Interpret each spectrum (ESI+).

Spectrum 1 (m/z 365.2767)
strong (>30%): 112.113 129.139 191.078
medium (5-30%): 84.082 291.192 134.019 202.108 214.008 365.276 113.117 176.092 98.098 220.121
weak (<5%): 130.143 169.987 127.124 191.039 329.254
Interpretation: Small ions: 129.139 C7H17N2+, 112.113 C7H14N+. It comes off at 14 s.

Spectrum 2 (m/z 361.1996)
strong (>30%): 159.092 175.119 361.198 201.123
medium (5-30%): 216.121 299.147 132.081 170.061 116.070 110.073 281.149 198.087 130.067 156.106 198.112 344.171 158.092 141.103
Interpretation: Tentatively tryptophylarginine, NC(N)=NCCCC(NC(=O)C(N)Cc1c[nH]c2ccccc12)C(=O)O or a related isomer (C17H24N6O3, [M+H]+). Class: Carboxylic acids and derivatives. Estimated probability 0.69. It comes off at 29 s.
Candidates for C17H24N6O3 [M+H]+, with the chance of each: tryptophylarginine, NC(N)=NCCCC(NC(=O)C(N)Cc1c[nH]c2ccccc12)C(=O)O, p=69%; N=C(N)NCCCC(N)C(=O)NC(Cc1c[nH]c2ccccc12)C(=O)O, p=4%; something else, p=27%
Assigned peaks: 116.070 C5H10NO2+; 132.081 C9H10N+; 141.103 C7H13N2O+; 159.092 C10H11N2+; 170.061 C11H8NO+; 175.119 C6H15N4O2+; 198.112 C8H14N4O2+•; 281.149 C12H19N5O3+•; 361.198 C17H25N6O3+ precursor

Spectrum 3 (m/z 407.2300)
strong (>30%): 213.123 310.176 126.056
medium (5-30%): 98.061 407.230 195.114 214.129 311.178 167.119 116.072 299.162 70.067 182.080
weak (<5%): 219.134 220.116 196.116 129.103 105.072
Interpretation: Ion C20H31N4O5+, likely [M+H]+ of C20H30N4O5; structure open. It comes off at 35 s.

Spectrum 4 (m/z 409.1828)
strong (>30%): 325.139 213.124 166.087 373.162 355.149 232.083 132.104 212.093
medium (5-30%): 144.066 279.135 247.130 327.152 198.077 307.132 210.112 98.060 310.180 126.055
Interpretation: Ion C16H29N2O10+, likely [M+H]+ of C16H28N2O10; structure open. Estimated probability 0.88. It comes off at 44 s.
Candidates for C16H28N2O10 [M+H]+, with the chance of each: N-(1-deoxyfructos-1-yl)-isoleucyl-aspartate, CCC(C)C(NCC1(O)OCC(O)C(O)C1O)C(=O)NC(CC(=O)O)C(=O)O, p=11%; CC(C)CC(NC(=O)C(CC(=O)O)NCC(=O)C(O)C(O)C(O)CO)C(=O)O (in silico), p=7%; something else, p=82%
Assigned peaks: 98.060 C5H8NO+; 126.055 C6H8NO2+; 144.066 C6H10NO3+; 166.087 C9H12NO2+; 198.077 C9H12NO4+; 212.093 C10H14NO4+; 213.124 C10H17N2O3+; 232.083 C9H14NO6+; 247.130 C10H19N2O5+; 279.135 C14H19N2O4+; 373.162 C16H25N2O8+ loss of 2 H2O

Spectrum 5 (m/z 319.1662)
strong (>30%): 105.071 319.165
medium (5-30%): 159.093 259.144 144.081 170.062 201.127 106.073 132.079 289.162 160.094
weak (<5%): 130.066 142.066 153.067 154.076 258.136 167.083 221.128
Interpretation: Tentative composition C17H23N2O4+. Estimated probability 0.51. It comes off at 45 s.
Assigned peaks: 105.071 C8H9+; 130.066 C9H8N+; 142.066 C10H8N+; 144.081 C10H10N+; 153.067 C7H9N2O2+; 159.093 C10H11N2+; 170.062 C11H8NO+; 259.144 C15H19N2O2+ loss of C2H4O2; 319.165 C17H23N2O4+ precursor

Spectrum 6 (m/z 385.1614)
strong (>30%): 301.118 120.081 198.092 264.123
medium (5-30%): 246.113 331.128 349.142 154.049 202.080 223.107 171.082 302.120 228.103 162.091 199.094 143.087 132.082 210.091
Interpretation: Ion C17H25N2O8+, likely [M+H]+ of C17H24N2O8; structure open. Class: Carboxylic acids and derivatives. Estimated probability 0.99. It comes off at 46 s.
Candidates for C17H24N2O8 [M+H]+, with the chance of each: O=C(O)CNC(=O)C(Cc1ccccc1)NCC(=O)C(O)C(O)C(O)CO (in silico), p=9%; O=C(O)CNC(=O)C(Cc1ccccc1)NCC1(O)OC(CO)C(O)C1O (in silico), p=6%; something else, p=85%
Assigned peaks: 120.081 C8H10N+; 143.087 C11H11+; 171.082 C12H11O+; 198.092 C13H12NO+; 210.091 C14H12NO+; 228.103 C14H14NO2+; 246.113 C14H16NO3+; 331.128 C14H21NO8+•; 349.142 C17H21N2O6+ loss of 2 H2O

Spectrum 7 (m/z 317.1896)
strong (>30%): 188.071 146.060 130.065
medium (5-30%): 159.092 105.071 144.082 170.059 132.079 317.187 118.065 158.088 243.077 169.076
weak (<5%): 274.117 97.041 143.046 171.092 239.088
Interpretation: No annotation. It comes off at 118 s.

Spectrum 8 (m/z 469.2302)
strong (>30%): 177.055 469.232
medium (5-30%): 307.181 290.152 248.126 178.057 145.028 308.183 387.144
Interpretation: Ion C21H33N4O8+, likely [M+H]+ of C21H32N4O8; structure open. Estimated probability 0.77. It comes off at 173 s.
Assigned peaks: 145.028 C9H5O2+; 177.055 C10H9O3+; 290.152 C15H20N3O3+; 307.181 C20H23N2O+; 469.232 C21H33N4O8+ precursor

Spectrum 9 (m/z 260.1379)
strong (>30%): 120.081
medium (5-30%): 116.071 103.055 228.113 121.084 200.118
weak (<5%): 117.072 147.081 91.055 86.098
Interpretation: Small ions: 120.081 C8H10N+, 116.071 C5H10NO2+, 103.055 C8H7+. It comes off at 174 s.

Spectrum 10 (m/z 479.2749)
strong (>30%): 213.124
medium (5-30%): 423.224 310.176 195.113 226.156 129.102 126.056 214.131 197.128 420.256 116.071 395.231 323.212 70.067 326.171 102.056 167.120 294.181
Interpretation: Small ions: 129.102 C6H13N2O+, 116.071 C5H10NO2+, 102.056 C4H8NO2+. It comes off at 189 s.

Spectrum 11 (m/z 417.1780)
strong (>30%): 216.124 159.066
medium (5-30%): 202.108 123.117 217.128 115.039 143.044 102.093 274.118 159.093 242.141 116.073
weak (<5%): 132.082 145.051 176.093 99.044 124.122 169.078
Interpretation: Tentative composition C20H25N4O6+. Estimated probability 0.54. It comes off at 207 s.
Assigned peaks: 115.039 C5H7O3+; 123.117 C9H15+; 132.082 C9H10N+; 145.051 C7H5N4+; 159.066 C7H11O4+; 202.108 C9H16NO4+; 216.124 C10H18NO4+

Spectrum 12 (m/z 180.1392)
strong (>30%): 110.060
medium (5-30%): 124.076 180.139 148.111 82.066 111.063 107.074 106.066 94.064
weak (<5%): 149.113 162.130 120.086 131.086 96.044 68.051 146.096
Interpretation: Tentative composition C11H18NO+. Estimated probability 0.85. It comes off at 245 s.
Assigned peaks: 82.066 C5H8N+ loss of C6H10O; 106.066 C7H8N+ loss of C4H10O; 110.060 C6H8NO+ loss of C5H10; 124.076 C7H10NO+ loss of C4H8; 180.139 C11H18NO+ precursor

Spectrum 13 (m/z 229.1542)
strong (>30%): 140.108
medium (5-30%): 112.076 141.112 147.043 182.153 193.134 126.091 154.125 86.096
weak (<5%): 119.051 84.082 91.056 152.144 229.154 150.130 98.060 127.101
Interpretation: Small ions: 140.108 C8H14NO+, 112.076 C6H10NO+, 86.096 C5H12N+. It comes off at 288 s.

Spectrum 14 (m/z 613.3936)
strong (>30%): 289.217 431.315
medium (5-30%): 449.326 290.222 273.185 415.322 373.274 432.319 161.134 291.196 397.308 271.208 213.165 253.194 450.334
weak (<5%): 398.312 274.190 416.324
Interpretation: Tentative composition C33H57O10+. Estimated probability 0.60. It comes off at 307 s.
Assigned peaks: 161.134 C12H17+; 213.165 C16H21+; 273.185 C18H25O2+; 289.217 C19H29O2+; 291.196 C18H27O3+; 373.274 C24H37O3+; 415.322 C27H43O3+

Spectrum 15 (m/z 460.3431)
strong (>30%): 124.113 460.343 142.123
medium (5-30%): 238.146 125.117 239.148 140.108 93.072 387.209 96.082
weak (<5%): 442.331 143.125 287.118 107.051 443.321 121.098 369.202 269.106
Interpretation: Ranked ion formulas (unconfirmed): C28H46NO4+, score 0.93. If C28H46NO4+: assigned ions: 238.146 C13H20NO3+, 142.123 C8H16NO+, 140.108 C8H14NO+, 124.113 C8H14N+, 96.082 C6H10N+. It comes off at 326 s.

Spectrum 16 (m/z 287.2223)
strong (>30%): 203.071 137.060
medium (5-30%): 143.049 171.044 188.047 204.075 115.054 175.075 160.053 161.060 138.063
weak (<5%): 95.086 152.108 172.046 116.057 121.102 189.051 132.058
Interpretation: Composition C16H31O4+; not identified further. Some main peaks are unassigned, so the spectrum may be mixed. It comes off at 328 s.

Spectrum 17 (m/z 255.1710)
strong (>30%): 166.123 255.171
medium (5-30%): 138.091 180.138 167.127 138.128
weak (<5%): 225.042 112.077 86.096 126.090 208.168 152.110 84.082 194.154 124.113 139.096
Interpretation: Tentative composition C13H23N2O3+. Estimated probability 0.70. It comes off at 329 s.
Assigned peaks: 138.091 C8H12NO+; 138.128 C9H16N+; 166.123 C10H16NO+ loss of C3H7NO2; 180.138 C11H18NO+ loss of C2H5NO2; 255.171 C13H23N2O3+ precursor

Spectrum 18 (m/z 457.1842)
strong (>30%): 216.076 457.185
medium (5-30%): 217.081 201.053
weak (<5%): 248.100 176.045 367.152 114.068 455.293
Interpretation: Tentative composition C23H30NaO8+. Estimated probability 0.51. It comes off at 348 s.
Candidates for C23H30O8 [M+Na]+, with the chance of each: C=CCc1cc(OC)c(OC(c2cc(OC)c(OC)c(OC)c2)C(O)CO)c(OC)c1, p=14%; C=CCc1cc(OC)c(OC(C)C(O)c2cc(OC)c(OC)c(OC)c2O)c(OC)c1 (in silico), p=4%; C=CCc1cc(OC)c(OC(CO)C(O)c2cc(OC)c(OC)c(OC)c2)c(OC)c1, p=3%; something else, p=79%
Assigned peaks: 201.053 C10H10NaO3+; 216.076 C11H13NaO3+•; 457.185 C23H30NaO8+ precursor

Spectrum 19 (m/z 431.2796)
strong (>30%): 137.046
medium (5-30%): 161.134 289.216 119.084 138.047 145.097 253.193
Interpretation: Small ions: 161.134 C12H17+, 145.097 C6H13N2O2+. It comes off at 353 s.

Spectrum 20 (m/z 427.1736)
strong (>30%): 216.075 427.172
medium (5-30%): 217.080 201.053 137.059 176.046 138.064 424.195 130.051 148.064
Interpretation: Composition C22H28NaO7+; not identified further. A better scan would help confirm this. It comes off at 367 s.

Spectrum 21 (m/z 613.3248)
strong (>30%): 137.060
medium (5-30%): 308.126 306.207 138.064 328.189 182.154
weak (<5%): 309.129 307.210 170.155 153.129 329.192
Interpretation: Ranked ion formulas (unconfirmed): C32H45N4O8+, score 0.12. It comes off at 369 s.

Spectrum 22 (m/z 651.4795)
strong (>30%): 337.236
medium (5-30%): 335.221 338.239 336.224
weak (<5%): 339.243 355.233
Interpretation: Tentative composition C36H68NaO8+. This ion alone may not settle the call. Estimated probability 0.67. It comes off at 385 s.
Assigned peaks: 335.221 C18H32NaO4+; 337.236 C18H34NaO4+

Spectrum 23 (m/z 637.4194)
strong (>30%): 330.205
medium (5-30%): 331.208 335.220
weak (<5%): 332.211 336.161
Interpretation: Tentative composition C36H58N2NaO6+. Estimated probability 0.73. It comes off at 388 s.
Assigned peaks: 330.205 C18H29NNaO3+; 335.220 C18H32NaO4+

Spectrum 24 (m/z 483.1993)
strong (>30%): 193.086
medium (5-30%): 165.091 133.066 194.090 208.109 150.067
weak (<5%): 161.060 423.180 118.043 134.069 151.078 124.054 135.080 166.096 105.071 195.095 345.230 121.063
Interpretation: [M+Na]+ of C25H32O8, probably C=CCc1cc(OC)c(OC(C)C(OC(C)=O)c2cc(OC)c(OC)c(OC)c2)c(OC)c1. Class: Benzene and substituted derivatives. Estimated probability 0.72. It comes off at 419 s.
Candidates for C25H32O8 [M+Na]+, with the chance of each: C=CCc1cc(OC)c(OC(C)C(OC(C)=O)c2cc(OC)c(OC)c(OC)c2)c(OC)c1, p=72%; something else, p=28%
Assigned peaks: 133.066 C9H9O+; 161.060 C10H9O2+; 165.091 C10H13O2+; 193.086 C11H13O3+ (*Oc1c(OC)cc(CC=C)cc1OC); 208.109 C12H16O3+•; 423.180 C23H28NaO6+ loss of C2H4O2

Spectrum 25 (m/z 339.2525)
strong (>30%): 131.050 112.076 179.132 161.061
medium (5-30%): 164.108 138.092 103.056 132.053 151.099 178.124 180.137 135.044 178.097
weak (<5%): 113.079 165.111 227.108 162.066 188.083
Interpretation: Small ions: 138.092 C8H12NO+, 112.076 C6H10NO+. It comes off at 421 s.

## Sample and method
Source given for the study: food metagenome
Acquired on: maXis
Method: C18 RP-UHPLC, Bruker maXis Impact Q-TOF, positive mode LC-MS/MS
Material: food and beverage
Extract: ethanol
Data set: Global Foodomics dataset 3500
Keywords: food
